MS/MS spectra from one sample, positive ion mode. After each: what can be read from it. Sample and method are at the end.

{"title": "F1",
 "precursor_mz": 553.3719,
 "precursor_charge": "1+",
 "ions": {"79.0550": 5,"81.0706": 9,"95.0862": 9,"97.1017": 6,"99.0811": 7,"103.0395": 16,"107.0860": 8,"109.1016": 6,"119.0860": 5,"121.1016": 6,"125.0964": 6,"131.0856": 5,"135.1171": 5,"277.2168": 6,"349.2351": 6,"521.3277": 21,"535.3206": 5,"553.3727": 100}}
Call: Tentative composition C29H54NaO8+. This ion alone may not settle the call. Retention 554 s.
Peak formulas, by exact mass: m/z 79.0550 C6H7+ | m/z 81.0706 C6H9+ | m/z 95.0862 C7H11+ | m/z 97.1017 C7H13+ | m/z 99.0811 C6H11O+ | m/z 103.0395 C4H7O3+ | m/z 107.0860 C8H11+ | m/z 109.1016 C8H13+ | m/z 119.0860 C9H11+ | m/z 121.1016 C9H13+ | m/z 125.0964 C8H13O+ | m/z 131.0856 C10H11+ | m/z 135.1171 C10H15+ | m/z 277.2168 C18H29O2+ | m/z 349.2351 C19H34NaO4+ | m/z 553.3727 precursor

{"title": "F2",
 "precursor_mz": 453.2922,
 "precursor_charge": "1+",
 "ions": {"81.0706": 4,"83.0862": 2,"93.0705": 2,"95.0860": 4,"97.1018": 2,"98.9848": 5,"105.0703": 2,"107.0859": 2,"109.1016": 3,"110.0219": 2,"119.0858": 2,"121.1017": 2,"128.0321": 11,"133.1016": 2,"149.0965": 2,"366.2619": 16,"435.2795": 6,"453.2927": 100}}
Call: C22H42N2NaO6+; most likely C22H42N2O6 as [M+Na]+. No structure assigned. This scan alone may not settle the call. Retention 562 s.
Chance of each structure for C22H42N2O6 [M+Na]+: N-3-hydroxy-13-methyl-hexadecanoyl glycyl-serine, CC(C)CCCCCCCCCCCC(O)CC(=O)NCC(=O)NC(CO)C(=O)O (0.30) | CCCCCCCCCCCCCCC(O)CC(=O)NCC(=O)NC(CO)C(=O)O (in silico) (0.03) | not listed (0.67)
Peak formulas, by exact mass: m/z 81.0706 C6H9+ | m/z 83.0862 C6H11+ | m/z 93.0705 C7H9+ | m/z 95.0860 C7H11+ | m/z 97.1018 C7H13+ | m/z 105.0703 C8H9+ | m/z 107.0859 C8H11+ | m/z 109.1016 C8H13+ | m/z 110.0219 C3H5NNaO2+ | m/z 119.0858 C9H11+ | m/z 121.1017 C9H13+ | m/z 128.0321 C3H7NNaO3+ | m/z 133.1016 C10H13+ | m/z 149.0965 C10H13O+ | m/z 366.2619 C19H37NNaO4+ (C3H5NO2 lost) | m/z 453.2927 precursor

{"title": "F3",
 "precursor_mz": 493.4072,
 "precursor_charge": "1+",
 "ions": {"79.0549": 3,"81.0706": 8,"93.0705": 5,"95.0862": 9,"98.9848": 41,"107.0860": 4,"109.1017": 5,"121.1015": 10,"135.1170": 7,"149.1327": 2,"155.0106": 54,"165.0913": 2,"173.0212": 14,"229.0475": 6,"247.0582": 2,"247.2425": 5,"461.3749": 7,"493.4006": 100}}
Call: Small ions: 135.1170 C10H15+, 121.1015 C9H13+, 109.1017 C8H13+, 107.0860 C8H11+, 95.0862 C7H11+, 93.0705 C7H9+, 81.0706 C6H9+, 79.0549 C6H7+. Retention 563 s.

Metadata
Source: Mus musculus
MS platform: Q Exactive
Preparation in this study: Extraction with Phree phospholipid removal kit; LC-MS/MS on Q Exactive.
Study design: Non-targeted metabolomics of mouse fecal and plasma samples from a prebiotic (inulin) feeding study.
Extract: Phree phospholipid removal kit
Treatment: inulin prebiotic
Material: feces
Study: Plasma and Fecal Samples
MassIVE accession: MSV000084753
